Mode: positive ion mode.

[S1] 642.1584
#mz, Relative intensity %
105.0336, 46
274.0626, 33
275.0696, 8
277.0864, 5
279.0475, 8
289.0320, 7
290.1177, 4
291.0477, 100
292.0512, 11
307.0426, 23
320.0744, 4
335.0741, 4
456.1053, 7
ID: Formula candidates: C27H33NO15P+ 0.20. Elutes at 6.9 min.

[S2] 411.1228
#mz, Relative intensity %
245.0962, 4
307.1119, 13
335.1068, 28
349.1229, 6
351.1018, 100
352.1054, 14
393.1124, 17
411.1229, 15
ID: Precursor loses H2O to 393.1124, C2H4O2 to 351.1018. Elutes at 7.4 min.

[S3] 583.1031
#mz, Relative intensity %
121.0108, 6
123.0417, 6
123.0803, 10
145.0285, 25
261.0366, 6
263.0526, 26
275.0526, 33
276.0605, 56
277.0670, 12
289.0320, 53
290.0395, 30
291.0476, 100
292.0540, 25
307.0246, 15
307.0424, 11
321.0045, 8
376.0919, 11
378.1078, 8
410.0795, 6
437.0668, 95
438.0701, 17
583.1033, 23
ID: Formula candidates: C26H24NaO14+ 0.21. Elutes at 7.4 min.

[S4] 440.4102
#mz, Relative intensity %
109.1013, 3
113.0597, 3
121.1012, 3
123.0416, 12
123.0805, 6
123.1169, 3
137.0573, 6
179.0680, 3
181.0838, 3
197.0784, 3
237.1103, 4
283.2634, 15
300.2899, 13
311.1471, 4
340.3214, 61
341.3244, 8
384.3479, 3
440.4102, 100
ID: Likely formula C27H53NO3 ([M+H]+, ion C27H54NO3+). Class: Fatty Acyls. Elutes at 7.5 min.
Peak formulas, by exact mass: 109.1013 = C8H13+; 113.0597 = C6H9O2+; 121.1012 = C9H13+; 123.0805 = C8H11O+; 123.1169 = C9H15+; 283.2634 = C18H35O2+; 300.2899 = C18H38NO2+; 340.3214 = C21H42NO2+; 384.3479 = C23H46NO3+; 440.4102 = C27H54NO3+ (precursor)
Structure candidates for C27H53NO3 [M+H]+, most likely first: CCCCCCCCCCCCCCCC(=O)OCCN1C(C)(C)CC(O)CC1(C)C (in silico), p=21%; not listed, p=79%

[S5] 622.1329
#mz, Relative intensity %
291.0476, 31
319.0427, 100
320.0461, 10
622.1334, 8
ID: Formula candidates: C32H25NNaO11+ 0.30. Elutes at 7.5 min.

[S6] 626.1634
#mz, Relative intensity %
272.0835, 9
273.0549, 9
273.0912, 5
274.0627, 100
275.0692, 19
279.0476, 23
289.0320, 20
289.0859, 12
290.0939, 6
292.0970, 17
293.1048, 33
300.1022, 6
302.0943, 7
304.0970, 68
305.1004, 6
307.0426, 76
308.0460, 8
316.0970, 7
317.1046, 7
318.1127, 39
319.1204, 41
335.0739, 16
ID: Formula candidates: C27H33NO14P+ 0.12. Elutes at 7.6 min.

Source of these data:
Organism or sample type: Streptomyces sp.
MS platform: Q Exactive
Extract: methanol
Medium: ISP-2 agar
Material: culture extract
Time: 14 days
Method: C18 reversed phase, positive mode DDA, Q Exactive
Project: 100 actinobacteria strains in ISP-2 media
